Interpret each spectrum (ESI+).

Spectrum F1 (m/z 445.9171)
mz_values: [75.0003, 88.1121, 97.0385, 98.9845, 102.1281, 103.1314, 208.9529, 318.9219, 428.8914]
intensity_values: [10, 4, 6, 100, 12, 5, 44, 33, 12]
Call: The ion is C9H19Cl6NO4P+. It comes off at 8.0 min. CE 30.

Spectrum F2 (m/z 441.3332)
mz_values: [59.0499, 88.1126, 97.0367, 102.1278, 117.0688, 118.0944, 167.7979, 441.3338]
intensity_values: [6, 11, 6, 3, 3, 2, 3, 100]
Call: Low-mass fragments fit 102.1278 C6H16N+, 88.1126 C5H14N+. It comes off at 8.1 min. CE 30.

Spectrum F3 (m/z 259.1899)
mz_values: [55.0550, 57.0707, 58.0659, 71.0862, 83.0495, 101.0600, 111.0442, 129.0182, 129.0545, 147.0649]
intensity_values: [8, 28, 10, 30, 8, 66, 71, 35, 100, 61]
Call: [M+H]+ of C14H26O4; probably Mono(2-ethylhexyl) adipate, CCCCC(CC)COC(=O)CCCCC(=O)O or a near isomer. Class: Fatty Acyls. Estimated probability 0.82. It comes off at 8.2 min. CE 30.
Possible structures for C14H26O4 [M+H]+ (probability): 40% Mono(2-ethylhexyl) adipate, CCCCC(CC)COC(=O)CCCCC(=O)O; 4% Diisobutyl adipate, CC(C)COC(=O)CCCCC(=O)OCC(C)C; 56% something else
Peak formulas, by exact mass: m/z 55.0550 C4H7+; m/z 57.0707 C4H9+; m/z 71.0862 C5H11+; m/z 83.0495 C5H7O+; m/z 101.0600 C5H9O2+; m/z 111.0442 C6H7O2+; m/z 129.0545 C6H9O3+; m/z 147.0649 C6H11O4+

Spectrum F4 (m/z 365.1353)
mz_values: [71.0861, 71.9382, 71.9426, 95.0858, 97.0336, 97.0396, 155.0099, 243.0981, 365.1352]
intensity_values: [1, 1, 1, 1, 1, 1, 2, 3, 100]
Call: Tentative composition C20H22NaO5+. Another ion of the same compound would help confirm this. It comes off at 8.3 min. CE 30.

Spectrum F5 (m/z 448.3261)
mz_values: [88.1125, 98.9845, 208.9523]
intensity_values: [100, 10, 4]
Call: Low-mass fragments fit 88.1125 C5H14N+. Ranked ion formulas (unconfirmed): C23H46NO7+, score 0.63. It comes off at 8.3 min. CE 30.

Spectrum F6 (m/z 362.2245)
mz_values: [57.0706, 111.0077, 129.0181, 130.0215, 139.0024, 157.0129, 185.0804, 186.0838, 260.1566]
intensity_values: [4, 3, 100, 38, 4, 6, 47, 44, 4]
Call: [M+H]+ of C18H32O7, probably Tributyl citrate, CCCCOC(=O)CC(O)(CC(=O)OCCCC)C(=O)OCCCC. The selected precursor is its M+1 isotope peak. Estimated probability 0.70. It comes off at 8.4 min. CE 30.

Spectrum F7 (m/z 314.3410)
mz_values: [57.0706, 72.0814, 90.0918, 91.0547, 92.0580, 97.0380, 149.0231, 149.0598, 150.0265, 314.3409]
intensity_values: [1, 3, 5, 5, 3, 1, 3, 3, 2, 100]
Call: Tentative composition C20H44NO+. It comes off at 8.4 min. CE 30.

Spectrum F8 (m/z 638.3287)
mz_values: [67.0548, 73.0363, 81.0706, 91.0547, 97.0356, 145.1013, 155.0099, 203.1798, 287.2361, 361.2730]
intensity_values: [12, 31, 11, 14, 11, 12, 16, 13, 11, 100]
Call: The ion is C29H53NO12P+. Another ion of the same compound would help confirm this. It comes off at 8.5 min. CE 30.

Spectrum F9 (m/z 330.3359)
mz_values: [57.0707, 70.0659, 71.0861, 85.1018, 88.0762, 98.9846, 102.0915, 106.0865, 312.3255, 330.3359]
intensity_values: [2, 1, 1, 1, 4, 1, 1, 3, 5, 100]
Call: The ion is C20H44NO2+. Estimated probability 1.00. It comes off at 8.5 min. CE 30.
Peak formulas, by exact mass: m/z 57.0707 C4H9+; m/z 71.0861 C5H11+; m/z 85.1018 C6H13+; m/z 330.3359 precursor

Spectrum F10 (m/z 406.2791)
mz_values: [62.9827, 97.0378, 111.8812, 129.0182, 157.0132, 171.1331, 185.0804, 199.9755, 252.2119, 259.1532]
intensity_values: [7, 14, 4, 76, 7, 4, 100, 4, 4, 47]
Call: Tentative composition C20H40NO7+. The call may need more than this one scan. Estimated probability 0.61. It comes off at 8.5 min. CE 30.
Possible structures for C20H36O7 [M+NH4]+ (probability): 11% CCCCCCOC(=O)C(O)(CC(=O)OCCCC)CC(=O)OCCCC; 6% CCCCCCOC(=O)CC(O)(CC(=O)OCCCC)C(=O)OCCCC (in silico); 83% something else
Peak formulas, by exact mass: m/z 129.0182 C5H5O4+; m/z 157.0132 C6H5O5+; m/z 185.0804 C9H13O4+

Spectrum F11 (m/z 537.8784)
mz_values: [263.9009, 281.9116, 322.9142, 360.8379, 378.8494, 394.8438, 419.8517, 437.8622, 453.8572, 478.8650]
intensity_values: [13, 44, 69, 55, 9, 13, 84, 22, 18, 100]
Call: Likely inorganic or metal-containing ion. Estimated probability 0.80. It comes off at 8.6 min. CE 30.

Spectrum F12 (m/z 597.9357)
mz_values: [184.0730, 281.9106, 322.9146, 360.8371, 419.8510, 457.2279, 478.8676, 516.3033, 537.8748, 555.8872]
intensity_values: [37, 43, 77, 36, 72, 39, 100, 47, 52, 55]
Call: Likely inorganic or metal-containing ion. Estimated probability 0.80. It comes off at 8.8 min. CE 30.

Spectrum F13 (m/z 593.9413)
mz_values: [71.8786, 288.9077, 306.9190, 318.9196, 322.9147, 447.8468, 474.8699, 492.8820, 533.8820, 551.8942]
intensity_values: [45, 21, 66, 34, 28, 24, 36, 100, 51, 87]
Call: Likely inorganic or metal-containing ion. Estimated probability 0.80. It comes off at 8.8 min. CE 30.

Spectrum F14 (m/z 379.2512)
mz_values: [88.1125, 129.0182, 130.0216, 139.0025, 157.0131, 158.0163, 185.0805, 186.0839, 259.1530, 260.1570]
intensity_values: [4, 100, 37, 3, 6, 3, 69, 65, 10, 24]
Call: [M+NH4]+ of C18H32O7, probably Tributyl citrate, CCCCOC(=O)CC(O)(CC(=O)OCCCC)C(=O)OCCCC. The selected precursor is its M+1 isotope peak. Estimated probability 0.72. It comes off at 8.8 min. CE 30.

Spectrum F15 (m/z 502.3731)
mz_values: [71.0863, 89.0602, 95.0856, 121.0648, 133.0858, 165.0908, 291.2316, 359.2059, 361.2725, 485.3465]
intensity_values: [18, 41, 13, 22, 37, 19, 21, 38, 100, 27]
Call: The ion is C27H52NO7+. It comes off at 9.0 min. CE 30.

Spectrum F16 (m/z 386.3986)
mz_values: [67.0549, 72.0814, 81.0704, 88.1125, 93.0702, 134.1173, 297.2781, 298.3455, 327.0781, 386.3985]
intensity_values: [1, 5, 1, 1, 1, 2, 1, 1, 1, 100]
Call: Tentative composition C24H52NO2+. Estimated probability 0.53. It comes off at 9.1 min. CE 30.
Possible structures for C24H52NO2 [M]+ (probability): 31% 2-(2-hydroxyethoxy)ethyl-dimethyl-octadecylazanium, CCCCCCCCCCCCCCCCCC[N+](C)(C)CCOCCO; 69% something else
Peak formulas, by exact mass: m/z 67.0549 C5H7+; m/z 72.0814 C4H10N+; m/z 81.0704 C6H9+; m/z 88.1125 C5H14N+; m/z 93.0702 C7H9+; m/z 134.1173 C6H16NO2+; m/z 386.3985 precursor

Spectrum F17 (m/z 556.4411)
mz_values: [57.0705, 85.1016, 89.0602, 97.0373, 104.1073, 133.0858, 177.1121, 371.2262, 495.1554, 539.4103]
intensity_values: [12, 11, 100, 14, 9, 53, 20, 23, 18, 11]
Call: Tentatively Octaethylene glycol monododecyl ether, CCCCCCCCCCCCOCCOCCOCCOCCOCCOCCOCCOCCO or a related isomer (C28H58O9, [M+NH4]+). Estimated probability 0.63. It comes off at 9.1 min. CE 30.
Possible structures for C28H58O9 [M+NH4]+ (probability): 63% Octaethylene glycol monododecyl ether, CCCCCCCCCCCCOCCOCCOCCOCCOCCOCCOCCOCCO; 3% CC(C)CC(C)CC(CC(C)C)OCCOCCOCCOCCOCCOCCOCCOCCO; 34% something else
Peak formulas, by exact mass: m/z 57.0705 C4H9+; m/z 85.1016 C6H13+; m/z 89.0602 C4H9O2+; m/z 133.0858 C6H13O3+; m/z 177.1121 C8H17O4+

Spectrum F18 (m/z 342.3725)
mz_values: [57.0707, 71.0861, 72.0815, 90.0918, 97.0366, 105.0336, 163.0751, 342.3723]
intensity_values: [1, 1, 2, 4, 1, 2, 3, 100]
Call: Tentatively 2-hydroxyethyl-dimethyl-octadecylazanium, CCCCCCCCCCCCCCCCCC[N+](C)(C)CCO or a related isomer (C22H48NO, [M]+). Estimated probability 0.69. It comes off at 9.2 min. CE 30.
Possible structures for C22H48NO [M]+ (probability): 69% 2-hydroxyethyl-dimethyl-octadecylazanium, CCCCCCCCCCCCCCCCCC[N+](C)(C)CCO; 31% something else
Peak formulas, by exact mass: m/z 57.0707 C4H9+; m/z 71.0861 C5H11+; m/z 72.0815 C4H10N+; m/z 90.0918 C4H12NO+; m/z 342.3723 precursor

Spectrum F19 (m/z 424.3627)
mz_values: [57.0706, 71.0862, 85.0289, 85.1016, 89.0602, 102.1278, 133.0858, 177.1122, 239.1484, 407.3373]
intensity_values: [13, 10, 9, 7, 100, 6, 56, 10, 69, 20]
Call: [M+NH4]+ of C22H46O6; probably Laureth-5, CCCCCCCCCCCCOCCOCCOCCOCCOCCO or a near isomer. Estimated probability 0.76. It comes off at 9.3 min. CE 30.
Possible structures for C22H46O6 [M+NH4]+ (probability): 48% Laureth-5, CCCCCCCCCCCCOCCOCCOCCOCCOCCO; 17% CCCCCCCCCCC(C)OCCOCCOCCOCCOCCO; 9% CCCCCCCCCC(CC)OCCOCCOCCOCCOCCO; 4% CCCCCCCC(CCCC)OCCOCCOCCOCCOCCO; 22% something else
Peak formulas, by exact mass: m/z 57.0706 C4H9+; m/z 71.0862 C5H11+; m/z 85.0289 C4H5O2+; m/z 85.1016 C6H13+; m/z 407.3373 C22H47O6+

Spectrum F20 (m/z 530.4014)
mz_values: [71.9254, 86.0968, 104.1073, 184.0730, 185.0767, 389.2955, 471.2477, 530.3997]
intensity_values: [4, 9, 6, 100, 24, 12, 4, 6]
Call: Low-mass fragments fit 104.1073 C5H14NO+, 86.0968 C5H12N+. It comes off at 9.4 min. CE 30.

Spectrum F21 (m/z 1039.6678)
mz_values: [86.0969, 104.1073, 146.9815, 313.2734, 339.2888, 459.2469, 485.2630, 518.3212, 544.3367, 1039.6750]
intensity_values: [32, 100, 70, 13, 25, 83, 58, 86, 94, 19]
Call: A weak lead: LPC 18:2, C26H50NO7P, [2M+H]+. Another ion of the same compound would help confirm this. Estimated probability 0.70. It comes off at 9.5 min. CE 30.
Peak formulas, by exact mass: m/z 86.0969 C5H12N+; m/z 104.1073 C5H14NO+; m/z 1039.6750 precursor

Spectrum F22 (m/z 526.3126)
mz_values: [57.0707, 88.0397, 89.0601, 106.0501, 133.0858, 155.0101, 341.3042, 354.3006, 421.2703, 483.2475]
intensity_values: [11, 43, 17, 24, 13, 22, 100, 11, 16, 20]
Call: The ion is C24H49NO9P+. This scan alone may not settle the call. Estimated probability 0.97. It comes off at 9.6 min. CE 30.
Peak formulas, by exact mass: m/z 57.0707 C4H9+; m/z 88.0397 C3H6NO2+; m/z 89.0601 C4H9O2+; m/z 106.0501 C3H8NO3+; m/z 133.0858 C6H13O3+; m/z 155.0101 C3H8O5P+; m/z 354.3006 C21H40NO3+

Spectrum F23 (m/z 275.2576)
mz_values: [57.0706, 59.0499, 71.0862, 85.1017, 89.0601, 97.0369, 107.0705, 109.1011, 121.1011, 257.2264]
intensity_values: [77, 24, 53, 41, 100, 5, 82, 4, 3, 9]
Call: [M+H]+ of C16H34O3; probably 2-(2-dodecoxyethoxy)ethanol, CCCCCCCCCCCCOCCOCCO or a near isomer. Class: Organooxygen compounds. Estimated probability 0.76. It comes off at 9.7 min. CE 30.
Possible structures for C16H34O3 [M+H]+ (probability): 76% 2-(2-dodecoxyethoxy)ethanol, CCCCCCCCCCCCOCCOCCO; 24% something else
Peak formulas, by exact mass: m/z 57.0706 C4H9+; m/z 59.0499 C3H7O+; m/z 71.0862 C5H11+; m/z 85.1017 C6H13+; m/z 107.0705 C4H11O3+

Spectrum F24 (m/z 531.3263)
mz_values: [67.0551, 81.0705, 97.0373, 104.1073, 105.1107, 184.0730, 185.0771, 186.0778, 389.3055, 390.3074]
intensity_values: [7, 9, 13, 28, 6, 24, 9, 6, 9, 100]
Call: The ion is C27H49NO7P+. The selected precursor is its M+1 isotope peak. It comes off at 9.8 min. CE 30.

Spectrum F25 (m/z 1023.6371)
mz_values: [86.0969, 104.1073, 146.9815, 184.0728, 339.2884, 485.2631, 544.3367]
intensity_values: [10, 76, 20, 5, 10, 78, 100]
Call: Low-mass fragments fit 104.1073 C5H14NO+, 86.0969 C5H12N+. Possible markers: 104.1073 (choline). It comes off at 9.8 min. CE 30.

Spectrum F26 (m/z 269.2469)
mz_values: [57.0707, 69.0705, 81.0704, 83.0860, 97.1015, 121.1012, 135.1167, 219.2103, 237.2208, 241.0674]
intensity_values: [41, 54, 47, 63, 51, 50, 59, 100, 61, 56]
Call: The ion is C17H33O2+. Class: Fatty Acyls. Estimated probability 1.00. It comes off at 9.9 min. CE 30.
Possible structures for C17H34O3 [M+H-H2O]+ (probability): 7% methyl 7-hydroxyhexadecanoate, CCCCCCCCCC(O)CCCCCC(=O)OC; 7% methyl 10-hydroxyhexadecanoate, CCCCCCC(O)CCCCCCCCC(=O)OC; 6% methyl 8-hydroxyhexadecanoate, CCCCCCCCC(O)CCCCCCC(=O)OC; 5% methyl 6-hydroxyhexadecanoate, CCCCCCCCCCC(O)CCCCC(=O)OC; 3% methyl 9-hydroxyhexadecanoate, CCCCCCCC(O)CCCCCCCC(=O)OC; 72% something else
Peak formulas, by exact mass: m/z 57.0707 C4H9+; m/z 69.0705 C5H9+; m/z 81.0704 C6H9+; m/z 83.0860 C6H11+; m/z 97.1015 C7H13+; m/z 121.1012 C9H13+; m/z 135.1167 C10H15+

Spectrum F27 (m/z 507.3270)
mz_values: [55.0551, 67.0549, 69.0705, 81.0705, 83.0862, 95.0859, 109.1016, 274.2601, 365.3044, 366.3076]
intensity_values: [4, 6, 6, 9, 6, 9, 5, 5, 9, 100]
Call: The ion is C25H49NO7P+. The selected precursor is its M+1 isotope peak. It comes off at 10.0 min. CE 30.

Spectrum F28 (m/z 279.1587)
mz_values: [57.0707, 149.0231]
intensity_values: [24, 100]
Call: Ion C16H23O4+, likely [M+H]+ of C16H22O4; structure open. Class: Benzene and substituted derivatives. Estimated probability 1.00. It comes off at 10.0 min. CE 30.
Possible structures for C16H22O4 [M+H]+ (probability): 30% Dibutyl phthalate, CCCCOC(=O)c1ccccc1C(=O)OCCCC; 11% Diisobutyl phthalate, CC(C)COC(=O)c1ccccc1C(=O)OCC(C)C; 59% something else
Peak formulas, by exact mass: m/z 57.0707 C4H9+; m/z 149.0231 C8H5O3+

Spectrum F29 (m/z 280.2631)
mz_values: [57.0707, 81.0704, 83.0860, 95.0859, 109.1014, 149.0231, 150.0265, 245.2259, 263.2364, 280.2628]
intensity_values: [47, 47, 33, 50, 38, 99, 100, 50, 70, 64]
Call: The ion is C18H34NO+. Estimated probability 0.97. It comes off at 10.1 min. CE 30.
Peak formulas, by exact mass: m/z 57.0707 C4H9+; m/z 81.0704 C6H9+; m/z 83.0860 C6H11+; m/z 95.0859 C7H11+; m/z 109.1014 C8H13+; m/z 280.2628 precursor

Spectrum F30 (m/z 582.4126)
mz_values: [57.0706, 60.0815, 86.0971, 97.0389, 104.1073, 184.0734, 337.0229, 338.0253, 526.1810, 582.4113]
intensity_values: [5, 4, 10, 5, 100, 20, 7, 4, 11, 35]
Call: Ion C29H61NO8P+, likely [M+H]+ of C29H60NO8P; structure open. Class: Glycerophospholipids. Estimated probability 0.84. It comes off at 10.2 min. CE 30.
Possible structures for C29H60NO8P [M+H]+ (probability): 17% CCCCCCCCCCCCCCCCOCC(COP(=O)([O-])OCC[N+](C)(C)C)OCCCCC(=O)O; 9% CCCCCCCCCCCCCCCCC(O)C(COP(=O)([O-])OCC[N+](C)(C)C)OCCCCC(=O)O; 6% CCCCCCCCCCCCCCCCCCOC1C(COP(=O)([O-])OCC[N+](C)(C)C)OC(OC)C1O; 5% CCCCCCCCCCCCCCCCCCOC1C(OC)OC(COP(=O)([O-])OCC[N+](C)(C)C)C1O; 63% something else
Peak formulas, by exact mass: m/z 57.0706 C4H9+; m/z 86.0971 C5H12N+; m/z 104.1073 C5H14NO+; m/z 184.0734 C5H15NO4P+; m/z 582.4113 precursor

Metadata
Organism or sample type: Mus musculus
MS platform: Thermo Q Exactive Plus Orbitrap
This injection: material: Neuro2A cells; method: positive ionization, reversed phase lipidomics; time: 48 hours after transfection; strain: N2A Piezo1 knockout cell line; chromatography: Reversed phase; Agilent InfinityLab Poroshell 120 EC-C18 (100 x 3mm,2.7um)
Title: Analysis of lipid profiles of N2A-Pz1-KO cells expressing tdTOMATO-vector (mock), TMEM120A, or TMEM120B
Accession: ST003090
